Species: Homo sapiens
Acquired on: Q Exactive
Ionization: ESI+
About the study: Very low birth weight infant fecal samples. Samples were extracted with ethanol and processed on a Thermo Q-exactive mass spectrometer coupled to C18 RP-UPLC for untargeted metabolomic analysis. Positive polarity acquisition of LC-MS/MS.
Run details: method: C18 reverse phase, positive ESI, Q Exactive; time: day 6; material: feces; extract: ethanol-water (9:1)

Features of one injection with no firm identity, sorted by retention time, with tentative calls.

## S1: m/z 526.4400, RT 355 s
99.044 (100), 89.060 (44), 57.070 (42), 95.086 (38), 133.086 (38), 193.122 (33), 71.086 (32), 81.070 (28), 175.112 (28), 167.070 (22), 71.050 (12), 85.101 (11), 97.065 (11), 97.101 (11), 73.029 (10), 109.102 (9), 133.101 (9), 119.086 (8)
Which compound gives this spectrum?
Low-mass fragments fit 133.101 C10H13+, 119.086 C9H11+, 109.102 C8H13+, 97.101 C7H13+, 95.086 C7H11+, 89.060 C4H9O2+, 85.101 C6H13+, 81.070 C6H9+, 73.029 C3H5O2+, 71.086 C5H11+, 71.050 C4H7O+, 57.070 C4H9+. Commonly read as 89.060 (polyethylene glycol unit), though other structures fit. No formula scored well. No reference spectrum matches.

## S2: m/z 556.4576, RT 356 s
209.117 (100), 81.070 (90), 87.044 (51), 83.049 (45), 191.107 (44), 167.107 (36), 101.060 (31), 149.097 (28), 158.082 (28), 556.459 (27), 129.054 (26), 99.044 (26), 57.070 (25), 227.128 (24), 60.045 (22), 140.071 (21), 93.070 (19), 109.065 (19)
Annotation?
Ion formula probably C32H62NO6+.
Annotated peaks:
  556.459 = C32H62NO6+ precursor
  227.128 = C12H19O4+
  209.117 = C12H17O3+
  191.107 = C12H15O2+
  167.107 = C10H15O2+
  158.082 = C7H12NO3+
  149.097 = C10H13O+
  129.054 = C6H9O3+
  109.065 = C7H9O+
  101.060 = C5H9O2+
  99.044 = C5H7O2+
  93.070 = C7H9+
  87.044 = C4H7O2+
  83.049 = C5H7O+
  81.070 = C6H9+
  57.070 = C4H9+

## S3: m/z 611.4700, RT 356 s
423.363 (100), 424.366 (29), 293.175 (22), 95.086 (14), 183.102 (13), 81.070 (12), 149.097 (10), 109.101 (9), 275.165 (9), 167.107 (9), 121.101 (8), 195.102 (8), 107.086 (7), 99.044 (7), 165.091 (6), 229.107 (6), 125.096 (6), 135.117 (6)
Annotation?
Low-mass fragments fit 135.117 C10H15+, 121.101 C9H13+, 109.101 C8H13+, 107.086 C8H11+, 95.086 C7H11+, 81.070 C6H9+. Formula candidates: C39H63O5+ 0.21. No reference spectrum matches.

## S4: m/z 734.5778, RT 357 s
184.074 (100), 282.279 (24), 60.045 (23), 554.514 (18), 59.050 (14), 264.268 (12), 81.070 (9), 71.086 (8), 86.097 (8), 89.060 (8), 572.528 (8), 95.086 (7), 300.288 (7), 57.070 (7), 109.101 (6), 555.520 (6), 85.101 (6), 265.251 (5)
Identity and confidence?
Losses from the precursor: C6H12O6 to 554.514. Low-mass fragments fit 109.101 C8H13+, 95.086 C7H11+, 89.060 C4H9O2+, 86.097 C5H12N+, 85.101 C6H13+, 81.070 C6H9+, 71.086 C5H11+, 60.045 C2H6NO+, 59.050 C3H7O+, 57.070 C4H9+. No formula scored well. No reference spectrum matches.

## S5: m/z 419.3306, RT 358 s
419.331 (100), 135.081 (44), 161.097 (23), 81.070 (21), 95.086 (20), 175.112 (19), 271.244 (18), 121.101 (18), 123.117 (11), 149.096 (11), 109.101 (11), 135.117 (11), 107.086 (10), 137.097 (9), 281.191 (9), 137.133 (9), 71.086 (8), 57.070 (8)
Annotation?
Ion formula probably C30H43O+.
Annotated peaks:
  419.331 = C30H43O+ precursor
  281.191 = C20H25O+
  271.244 = C20H31+
  175.112 = C12H15O+
  161.097 = C11H13O+
  149.096 = C10H13O+
  137.133 = C10H17+
  137.097 = C9H13O+
  135.117 = C10H15+
  135.081 = C9H11O+
  123.117 = C9H15+
  121.101 = C9H13+
  109.101 = C8H13+
  107.086 = C8H11+
  95.086 = C7H11+
  81.070 = C6H9+
  71.086 = C5H11+
  57.070 = C4H9+

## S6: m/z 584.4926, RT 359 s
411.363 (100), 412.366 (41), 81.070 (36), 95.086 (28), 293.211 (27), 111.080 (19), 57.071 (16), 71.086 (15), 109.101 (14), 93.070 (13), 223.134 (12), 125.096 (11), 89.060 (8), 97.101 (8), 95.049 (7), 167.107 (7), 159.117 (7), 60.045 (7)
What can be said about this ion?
Low-mass fragments fit 159.117 C12H15+, 109.101 C8H13+, 97.101 C7H13+, 95.086 C7H11+, 93.070 C7H9+, 89.060 C4H9O2+, 81.070 C6H9+, 71.086 C5H11+, 60.045 C2H6NO+, 57.071 C4H9+. No formula scored well. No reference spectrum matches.

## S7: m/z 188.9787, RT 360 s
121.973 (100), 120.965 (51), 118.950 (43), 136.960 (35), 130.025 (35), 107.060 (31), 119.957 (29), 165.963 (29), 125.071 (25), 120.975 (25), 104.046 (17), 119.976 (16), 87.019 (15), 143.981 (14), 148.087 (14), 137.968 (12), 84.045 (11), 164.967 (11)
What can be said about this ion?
Likely inorganic or metal-containing ion.

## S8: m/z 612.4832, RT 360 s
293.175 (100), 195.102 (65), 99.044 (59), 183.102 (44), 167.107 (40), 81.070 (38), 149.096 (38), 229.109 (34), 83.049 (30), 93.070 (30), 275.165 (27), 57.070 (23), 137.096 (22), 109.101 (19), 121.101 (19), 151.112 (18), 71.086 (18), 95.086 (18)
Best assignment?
Ion formula probably C35H66NO7+.
Annotated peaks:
  293.175 = C17H25O4+
  275.165 = C17H23O3+
  229.109 = C11H17O5+
  195.102 = C11H15O3+
  183.102 = C10H15O3+
  167.107 = C10H15O2+
  151.112 = C10H15O+
  149.096 = C10H13O+
  137.096 = C9H13O+
  121.101 = C9H13+
  109.101 = C8H13+
  99.044 = C5H7O2+
  95.086 = C7H11+
  93.070 = C7H9+
  83.049 = C5H7O+
  81.070 = C6H9+
  71.086 = C5H11+
  57.070 = C4H9+

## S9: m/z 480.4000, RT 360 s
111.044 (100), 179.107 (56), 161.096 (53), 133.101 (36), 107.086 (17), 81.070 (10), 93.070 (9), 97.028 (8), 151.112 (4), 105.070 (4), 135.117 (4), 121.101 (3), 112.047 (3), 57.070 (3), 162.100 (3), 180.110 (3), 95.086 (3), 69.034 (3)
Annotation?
Low-mass fragments fit 133.101 C10H13+, 107.086 C8H11+, 93.070 C7H9+, 81.070 C6H9+. No formula scored well. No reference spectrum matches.

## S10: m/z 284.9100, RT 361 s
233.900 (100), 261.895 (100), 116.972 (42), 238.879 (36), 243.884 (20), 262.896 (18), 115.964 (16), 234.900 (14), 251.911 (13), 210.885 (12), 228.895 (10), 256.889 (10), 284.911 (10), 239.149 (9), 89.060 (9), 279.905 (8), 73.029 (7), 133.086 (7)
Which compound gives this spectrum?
Likely inorganic or metal-containing ion.

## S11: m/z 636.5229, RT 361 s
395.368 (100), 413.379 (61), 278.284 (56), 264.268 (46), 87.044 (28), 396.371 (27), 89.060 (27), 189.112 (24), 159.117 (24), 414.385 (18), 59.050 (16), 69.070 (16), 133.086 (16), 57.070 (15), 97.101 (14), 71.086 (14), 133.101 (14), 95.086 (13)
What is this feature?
Ion formula probably C38H70NO6+. This scan alone may not settle the call.
Annotated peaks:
  414.385 = C29H50O+•
  413.379 = C29H49O+
  278.284 = C19H36N+
  264.268 = C18H34N+
  189.112 = C9H17O4+
  159.117 = C12H15+
  133.101 = C10H13+
  97.101 = C7H13+
  95.086 = C7H11+
  87.044 = C4H7O2+
  71.086 = C5H11+
  69.070 = C5H9+
  59.050 = C3H7O+
  57.070 = C4H9+

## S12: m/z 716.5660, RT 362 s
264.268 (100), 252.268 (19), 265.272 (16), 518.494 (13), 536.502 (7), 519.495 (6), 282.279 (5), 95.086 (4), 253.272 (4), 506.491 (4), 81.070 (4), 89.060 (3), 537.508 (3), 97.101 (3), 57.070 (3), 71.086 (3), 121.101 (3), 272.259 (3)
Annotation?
Probably HexCer 34:1;O3, C40H77NO9, as [M+H]+.
Annotated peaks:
  536.502 = C34H66NO3+
  518.494 = C34H64NO2+
  282.279 = C18H36NO+
  264.268 = C18H34N+
  252.268 = C17H34N+

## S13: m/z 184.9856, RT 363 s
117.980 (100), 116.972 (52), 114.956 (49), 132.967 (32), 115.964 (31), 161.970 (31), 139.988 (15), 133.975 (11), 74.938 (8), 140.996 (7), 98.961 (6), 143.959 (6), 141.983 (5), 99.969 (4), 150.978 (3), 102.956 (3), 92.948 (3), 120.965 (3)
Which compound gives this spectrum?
Likely inorganic or metal-containing ion.

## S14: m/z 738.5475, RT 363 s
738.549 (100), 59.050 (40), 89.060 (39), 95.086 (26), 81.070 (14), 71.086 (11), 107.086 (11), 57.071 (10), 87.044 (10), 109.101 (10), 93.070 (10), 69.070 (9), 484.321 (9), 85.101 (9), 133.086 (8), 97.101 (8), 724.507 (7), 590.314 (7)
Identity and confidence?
Probably HexCer 34:1;O3, C40H77NO9, as [M+Na]+. This ion alone may not settle the call.
Annotated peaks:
  738.549 = C40H77NNaO9+ precursor
  109.101 = C8H13+
  107.086 = C8H11+
  97.101 = C7H13+
  95.086 = C7H11+
  93.070 = C7H9+
  87.044 = C4H7O2+
  85.101 = C6H13+
  81.070 = C6H9+
  71.086 = C5H11+
  69.070 = C5H9+
  59.050 = C3H7O+
  57.071 = C4H9+

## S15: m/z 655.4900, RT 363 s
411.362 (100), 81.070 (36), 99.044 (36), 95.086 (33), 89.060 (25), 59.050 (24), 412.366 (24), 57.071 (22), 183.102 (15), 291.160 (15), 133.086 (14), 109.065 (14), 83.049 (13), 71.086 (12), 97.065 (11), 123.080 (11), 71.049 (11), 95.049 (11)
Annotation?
Ion formula probably C39H68NaO6+.
Annotated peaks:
  291.160 = C17H23O4+
  183.102 = C10H15O3+
  123.080 = C8H11O+
  109.065 = C7H9O+
  99.044 = C5H7O2+
  97.065 = C6H9O+
  95.086 = C7H11+
  95.049 = C6H7O+
  83.049 = C5H7O+
  81.070 = C6H9+
  71.086 = C5H11+
  71.049 = C4H7O+
  59.050 = C3H7O+
  57.071 = C4H9+

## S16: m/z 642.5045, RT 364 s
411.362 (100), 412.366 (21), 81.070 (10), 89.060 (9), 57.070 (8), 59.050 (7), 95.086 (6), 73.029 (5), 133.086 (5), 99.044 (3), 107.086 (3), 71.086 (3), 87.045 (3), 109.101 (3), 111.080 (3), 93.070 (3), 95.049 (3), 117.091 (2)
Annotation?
Low-mass fragments fit 95.086 C7H11+, 89.060 C4H9O2+, 81.070 C6H9+, 73.029 C3H5O2+, 59.050 C3H7O+, 57.070 C4H9+. No formula scored well. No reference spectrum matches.

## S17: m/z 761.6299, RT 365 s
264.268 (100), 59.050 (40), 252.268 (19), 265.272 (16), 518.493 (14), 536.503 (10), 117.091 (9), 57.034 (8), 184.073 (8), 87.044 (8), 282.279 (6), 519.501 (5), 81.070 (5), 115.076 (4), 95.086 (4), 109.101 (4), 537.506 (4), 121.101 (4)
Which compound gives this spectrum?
A weak lead: HexCer 36:1;O3, C42H81NO9, [M+NH4]+.
Annotated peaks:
  536.503 = C34H66NO3+
  282.279 = C18H36NO+
  264.268 = C18H34N+
  252.268 = C17H34N+
  117.091 = C6H13O2+
  115.076 = C6H11O2+
  87.044 = C4H7O2+
  81.070 = C6H9+
  59.050 = C3H7O+
  57.034 = C3H5O+

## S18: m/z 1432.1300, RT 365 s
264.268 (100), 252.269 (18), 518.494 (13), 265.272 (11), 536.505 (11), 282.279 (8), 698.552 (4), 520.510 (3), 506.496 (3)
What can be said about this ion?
Ion formula probably C80H155N2O18+.
Annotated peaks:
  518.494 = C34H64NO2+
  282.279 = C18H36NO+
  264.268 = C18H34N+
  252.269 = C17H34N+

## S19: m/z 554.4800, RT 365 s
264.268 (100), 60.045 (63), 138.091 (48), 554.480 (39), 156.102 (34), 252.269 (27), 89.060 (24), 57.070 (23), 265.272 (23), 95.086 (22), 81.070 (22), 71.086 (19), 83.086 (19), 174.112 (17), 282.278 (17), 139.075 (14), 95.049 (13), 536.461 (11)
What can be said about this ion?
Ion formula probably C33H64NO5+. The call may need more than this one scan.
Candidates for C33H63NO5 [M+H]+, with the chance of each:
  CC(C)CCCCCCCCCCCC(=O)OC(CCCCCCCCCCC(C)C)CC(=O)NCC(=O)O, p=0.09
  Topostin B-553, CCCCCCCCCCCCCC(CC(=O)NCC(=O)O)OC(=O)CCCCCCCCCCCC(C)C, p=0.07
  other, p=0.84
Annotated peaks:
  554.480 = C33H64NO5+ precursor
  282.278 = C18H36NO+
  264.268 = C18H34N+
  252.269 = C17H34N+
  174.112 = C8H16NO3+
  156.102 = C8H14NO2+
  139.075 = C8H11O2+
  138.091 = C8H12NO+
  95.086 = C7H11+
  95.049 = C6H7O+
  83.086 = C6H11+
  81.070 = C6H9+
  71.086 = C5H11+
  60.045 = C2H6NO+
  57.070 = C4H9+

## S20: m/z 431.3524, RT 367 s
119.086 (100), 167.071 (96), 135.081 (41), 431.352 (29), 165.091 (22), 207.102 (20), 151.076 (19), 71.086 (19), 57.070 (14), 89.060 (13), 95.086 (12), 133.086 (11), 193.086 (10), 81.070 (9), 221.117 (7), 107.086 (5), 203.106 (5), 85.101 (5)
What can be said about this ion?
Ion formula probably C28H47O3+.
Candidates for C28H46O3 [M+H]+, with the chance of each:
  CC(=CCC1=C(O)C(C)=C(C)C(=O)C1=O)CCCC(C)CCCC(C)CCCC(C)C, p=0.15
  CC1=C(C)C2=C(CCC(C)(CCCC(C)CCCC(C)CCCC(C)C)O2)C(=O)C1=O, p=0.13
  other, p=0.72
Annotated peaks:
  431.352 = C28H47O3+ precursor
  221.117 = C13H17O3+
  207.102 = C12H15O3+
  203.106 = C13H15O2+
  193.086 = C11H13O3+
  167.071 = C9H11O3+
  165.091 = C10H13O2+
  151.076 = C9H11O2+
  135.081 = C9H11O+
  119.086 = C9H11+
  107.086 = C8H11+
  95.086 = C7H11+
  85.101 = C6H13+
  81.070 = C6H9+
  71.086 = C5H11+
  57.070 = C4H9+

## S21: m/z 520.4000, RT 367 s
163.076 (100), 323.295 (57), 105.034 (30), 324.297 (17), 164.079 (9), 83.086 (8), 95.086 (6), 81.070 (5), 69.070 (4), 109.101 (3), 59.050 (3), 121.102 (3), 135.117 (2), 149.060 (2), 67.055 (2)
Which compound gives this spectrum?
Likely formula C31H50O5 ([M+NH4]+, ion C31H54NO5+).
Candidates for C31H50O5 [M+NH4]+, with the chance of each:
  CCCCCCCCC=CCCCCCCCC(=O)OCC(C)OCC(C)OC(=O)c1ccccc1 (in silico), p=0.09
  CCCCCCCCC=CCCCCCCCC(=O)OC(C)COC(C)COC(=O)c1ccccc1 (in silico), p=0.06
  other, p=0.85
Annotated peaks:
  323.295 = C21H39O2+
  163.076 = C10H11O2+
  105.034 = C7H5O+
  95.086 = C7H11+
  83.086 = C6H11+
  81.070 = C6H9+

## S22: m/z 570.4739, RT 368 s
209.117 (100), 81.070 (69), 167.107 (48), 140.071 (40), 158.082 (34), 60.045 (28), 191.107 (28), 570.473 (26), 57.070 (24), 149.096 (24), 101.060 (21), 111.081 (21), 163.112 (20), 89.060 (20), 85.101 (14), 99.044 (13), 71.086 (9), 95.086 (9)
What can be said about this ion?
Formula candidates: C33H64NO6+ 0.81. Under C33H64NO6+: assigned ions: 209.117 C12H17O3+, 191.107 C12H15O2+, 167.107 C10H15O2+, 163.112 C11H15O+, 158.082 C7H12NO3+, 149.096 C10H13O+, 111.081 C7H11O+, 101.060 C5H9O2+, 99.044 C5H7O2+, 95.086 C7H11+, 85.101 C6H13+, 81.070 C6H9+, 71.086 C5H11+, 57.070 C4H9+. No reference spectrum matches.

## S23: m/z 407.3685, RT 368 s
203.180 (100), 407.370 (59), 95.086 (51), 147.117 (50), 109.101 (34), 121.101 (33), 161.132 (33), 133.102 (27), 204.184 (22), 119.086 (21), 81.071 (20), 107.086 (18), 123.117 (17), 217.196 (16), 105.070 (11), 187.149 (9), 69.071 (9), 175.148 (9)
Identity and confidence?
Formula candidates: C30H47+ 0.80. Under C30H47+: assigned ions: 217.196 C16H25+, 203.180 C15H23+, 187.149 C14H19+, 175.148 C13H19+, 161.132 C12H17+, 147.117 C11H15+, 133.102 C10H13+, 123.117 C9H15+, 121.101 C9H13+, 119.086 C9H11+, 109.101 C8H13+, 107.086 C8H11+, 105.070 C8H9+, 95.086 C7H11+, 81.071 C6H9+, 69.071 C5H9+. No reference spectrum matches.

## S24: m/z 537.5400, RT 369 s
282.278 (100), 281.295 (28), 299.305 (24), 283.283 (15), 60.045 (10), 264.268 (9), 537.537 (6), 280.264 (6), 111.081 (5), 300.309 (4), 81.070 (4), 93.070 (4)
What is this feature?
Likely N-[2-(hexadecanoylamino)ethyl]hexadecanamide, CCCCCCCCCCCCCCCC(=O)NCCNC(=O)CCCCCCCCCCCCCCC or a close isomer (C34H68N2O2, [M+H]+). Likely class: Fatty Acyls.
Candidates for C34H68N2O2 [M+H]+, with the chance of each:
  N-[2-(hexadecanoylamino)ethyl]hexadecanamide, CCCCCCCCCCCCCCCC(=O)NCCNC(=O)CCCCCCCCCCCCCCC, p=0.70
  other, p=0.30
Annotated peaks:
  537.537 = C34H69N2O2+ precursor
  299.305 = C18H39N2O+
  282.278 = C18H36NO+
  281.295 = C18H37N2+
  280.264 = C18H34NO+
  264.268 = C18H34N+
  111.081 = C7H11O+
  60.045 = C2H6NO+

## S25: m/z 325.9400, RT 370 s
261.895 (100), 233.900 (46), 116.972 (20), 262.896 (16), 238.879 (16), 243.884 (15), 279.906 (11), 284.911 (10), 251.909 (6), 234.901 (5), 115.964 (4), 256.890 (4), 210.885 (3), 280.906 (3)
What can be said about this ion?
Likely inorganic or metal-containing ion.
